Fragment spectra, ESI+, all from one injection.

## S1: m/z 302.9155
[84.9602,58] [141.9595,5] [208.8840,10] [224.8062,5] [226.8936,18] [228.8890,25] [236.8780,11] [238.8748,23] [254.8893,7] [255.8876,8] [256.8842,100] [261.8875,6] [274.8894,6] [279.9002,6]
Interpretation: Likely inorganic or metal-containing ion. Confidence 0.80. tR 849 s.

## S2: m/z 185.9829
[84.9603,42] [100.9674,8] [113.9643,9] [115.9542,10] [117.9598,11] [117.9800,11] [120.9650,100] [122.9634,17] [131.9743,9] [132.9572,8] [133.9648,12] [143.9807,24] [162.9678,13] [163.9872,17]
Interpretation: Likely inorganic or metal-containing ion. Confidence 0.80. tR 855 s.

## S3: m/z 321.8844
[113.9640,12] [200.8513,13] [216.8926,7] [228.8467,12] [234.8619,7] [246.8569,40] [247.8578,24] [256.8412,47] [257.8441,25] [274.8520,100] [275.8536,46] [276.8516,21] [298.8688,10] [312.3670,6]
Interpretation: Likely inorganic or metal-containing ion. Confidence 0.80. tR 855 s.

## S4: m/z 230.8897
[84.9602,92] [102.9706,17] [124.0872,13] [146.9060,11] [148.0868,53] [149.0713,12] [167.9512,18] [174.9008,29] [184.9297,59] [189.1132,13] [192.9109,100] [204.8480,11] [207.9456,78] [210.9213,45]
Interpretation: Likely inorganic or metal-containing ion. Confidence 0.80. tR 857 s.

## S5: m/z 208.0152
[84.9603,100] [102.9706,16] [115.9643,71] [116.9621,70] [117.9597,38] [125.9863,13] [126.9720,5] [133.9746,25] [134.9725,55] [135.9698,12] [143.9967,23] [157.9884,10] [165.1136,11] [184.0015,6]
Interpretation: Likely inorganic or metal-containing ion. Confidence 0.80. tR 859 s.

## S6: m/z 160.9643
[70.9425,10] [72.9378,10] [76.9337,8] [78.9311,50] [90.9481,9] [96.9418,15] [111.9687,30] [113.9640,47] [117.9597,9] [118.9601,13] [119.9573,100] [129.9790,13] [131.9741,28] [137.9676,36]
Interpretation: Likely inorganic or metal-containing ion. Confidence 0.65. tR 861 s.

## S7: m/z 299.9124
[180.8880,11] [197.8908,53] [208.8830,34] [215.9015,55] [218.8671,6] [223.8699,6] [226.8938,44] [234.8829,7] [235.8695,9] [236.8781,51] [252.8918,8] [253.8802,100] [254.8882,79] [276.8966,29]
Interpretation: Likely inorganic or metal-containing ion. Confidence 0.80. tR 861 s.

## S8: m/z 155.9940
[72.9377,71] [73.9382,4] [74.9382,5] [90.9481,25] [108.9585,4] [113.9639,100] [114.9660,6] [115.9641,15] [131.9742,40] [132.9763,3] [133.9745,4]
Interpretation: Likely inorganic or metal-containing ion. Confidence 0.80. tR 868 s.

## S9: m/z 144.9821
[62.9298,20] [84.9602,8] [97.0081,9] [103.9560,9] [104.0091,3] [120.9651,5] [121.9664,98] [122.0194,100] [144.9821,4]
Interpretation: Likely inorganic or metal-containing ion. This scan alone may not settle the call. Confidence 0.78. tR 870 s.

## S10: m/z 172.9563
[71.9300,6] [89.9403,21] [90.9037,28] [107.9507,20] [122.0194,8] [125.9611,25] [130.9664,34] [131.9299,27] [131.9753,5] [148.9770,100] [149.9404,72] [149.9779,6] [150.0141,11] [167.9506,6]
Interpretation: Likely inorganic or metal-containing ion. Confidence 0.80. tR 870 s.

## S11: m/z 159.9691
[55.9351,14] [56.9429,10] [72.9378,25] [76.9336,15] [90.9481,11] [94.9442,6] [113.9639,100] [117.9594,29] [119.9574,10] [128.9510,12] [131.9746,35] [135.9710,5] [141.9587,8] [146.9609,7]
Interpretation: Likely inorganic or metal-containing ion. Confidence 0.80. tR 926 s.

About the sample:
Mass spectrometer: Q Exactive
Method: C18 RP UHPLC, Q Exactive, positive mode
Run type: blank
Data set: Lab Serum Samples 11122019
Accession: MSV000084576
